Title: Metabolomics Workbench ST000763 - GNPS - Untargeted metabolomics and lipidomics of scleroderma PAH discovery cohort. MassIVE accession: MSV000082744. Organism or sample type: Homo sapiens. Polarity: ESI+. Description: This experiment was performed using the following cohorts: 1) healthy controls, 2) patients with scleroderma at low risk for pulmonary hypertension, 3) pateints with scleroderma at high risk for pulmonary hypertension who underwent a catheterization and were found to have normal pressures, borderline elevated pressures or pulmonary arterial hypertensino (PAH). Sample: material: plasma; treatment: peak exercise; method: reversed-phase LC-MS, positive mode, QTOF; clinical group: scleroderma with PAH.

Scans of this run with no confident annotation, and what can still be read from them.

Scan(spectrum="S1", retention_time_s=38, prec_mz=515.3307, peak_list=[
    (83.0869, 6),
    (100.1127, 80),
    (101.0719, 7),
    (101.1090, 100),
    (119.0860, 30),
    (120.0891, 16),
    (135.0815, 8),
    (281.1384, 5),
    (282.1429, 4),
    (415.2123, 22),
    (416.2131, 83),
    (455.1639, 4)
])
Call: By mass alone: 135.0815 C9H11O+, 119.0860 C9H11+, 101.0719 C4H9N2O+, 100.1127 C6H14N+. No confident formula. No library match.

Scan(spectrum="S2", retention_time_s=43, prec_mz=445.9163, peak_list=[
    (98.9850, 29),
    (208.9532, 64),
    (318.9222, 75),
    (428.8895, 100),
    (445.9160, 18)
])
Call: [M+NH4]+ of C9H15Cl6O4P, probably Tris(1,3-dichloro-2-propyl) phosphate, O=P(OC(CCl)CCl)(OC(CCl)CCl)OC(CCl)CCl. Class: Organic phosphoric acids and derivatives. (p = 0.74).
Structure candidates for C9H15Cl6O4P [M+NH4]+, most likely first: 0.74 Tris(1,3-dichloro-2-propyl) phosphate, O=P(OC(CCl)CCl)(OC(CCl)CCl)OC(CCl)CCl; 0.07 tris(2,3-dichloropropyl) phosphate, O=P(OCC(Cl)CCl)(OCC(Cl)CCl)OCC(Cl)CCl; 0.19 something else
Peaks: 208.9532 = C3H8Cl2O4P+; 428.8895 = C9H16Cl6O4P+; 445.9160 = C9H19Cl6NO4P+ (precursor)

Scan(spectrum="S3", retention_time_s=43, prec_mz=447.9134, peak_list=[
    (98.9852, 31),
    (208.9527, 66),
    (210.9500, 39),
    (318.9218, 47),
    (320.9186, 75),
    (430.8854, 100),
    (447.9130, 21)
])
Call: Likely inorganic or metal-containing ion. (p = 0.80)

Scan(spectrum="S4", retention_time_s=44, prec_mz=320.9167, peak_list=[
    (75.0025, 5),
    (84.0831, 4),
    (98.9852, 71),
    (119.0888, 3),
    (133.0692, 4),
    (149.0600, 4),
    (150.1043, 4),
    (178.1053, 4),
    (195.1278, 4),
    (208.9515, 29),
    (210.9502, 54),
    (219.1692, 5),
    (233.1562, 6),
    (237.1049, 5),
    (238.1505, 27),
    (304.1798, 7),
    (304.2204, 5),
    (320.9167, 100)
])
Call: Likely inorganic or metal-containing ion. (p = 0.80)

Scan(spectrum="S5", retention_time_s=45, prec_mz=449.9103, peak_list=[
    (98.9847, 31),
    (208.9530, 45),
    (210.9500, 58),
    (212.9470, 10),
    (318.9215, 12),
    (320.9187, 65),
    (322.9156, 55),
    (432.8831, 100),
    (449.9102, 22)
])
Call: Likely inorganic or metal-containing ion. (p = 0.80)

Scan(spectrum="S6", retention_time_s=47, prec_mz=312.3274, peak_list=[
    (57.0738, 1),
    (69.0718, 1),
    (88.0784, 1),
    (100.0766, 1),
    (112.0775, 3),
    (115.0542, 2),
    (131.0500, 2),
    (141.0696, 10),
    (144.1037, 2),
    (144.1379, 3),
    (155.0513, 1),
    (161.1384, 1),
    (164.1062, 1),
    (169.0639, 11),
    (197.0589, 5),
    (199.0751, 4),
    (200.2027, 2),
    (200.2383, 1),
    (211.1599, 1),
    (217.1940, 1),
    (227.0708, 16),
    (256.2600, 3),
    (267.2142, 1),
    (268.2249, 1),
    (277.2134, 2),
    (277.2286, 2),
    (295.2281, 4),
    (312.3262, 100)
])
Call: Tentative composition C20H42NO+. This spectrum alone may not be enough to confirm it.

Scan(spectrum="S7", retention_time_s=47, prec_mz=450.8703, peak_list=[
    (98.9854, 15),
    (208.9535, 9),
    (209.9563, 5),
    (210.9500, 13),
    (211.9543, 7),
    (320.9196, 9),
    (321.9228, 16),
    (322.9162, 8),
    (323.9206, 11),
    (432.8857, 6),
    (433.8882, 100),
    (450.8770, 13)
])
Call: Likely inorganic or metal-containing ion. (p = 0.80)

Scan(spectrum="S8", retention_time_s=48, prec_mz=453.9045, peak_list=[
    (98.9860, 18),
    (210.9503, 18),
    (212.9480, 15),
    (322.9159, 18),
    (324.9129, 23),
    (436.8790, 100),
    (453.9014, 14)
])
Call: Likely inorganic or metal-containing ion. (p = 0.80)
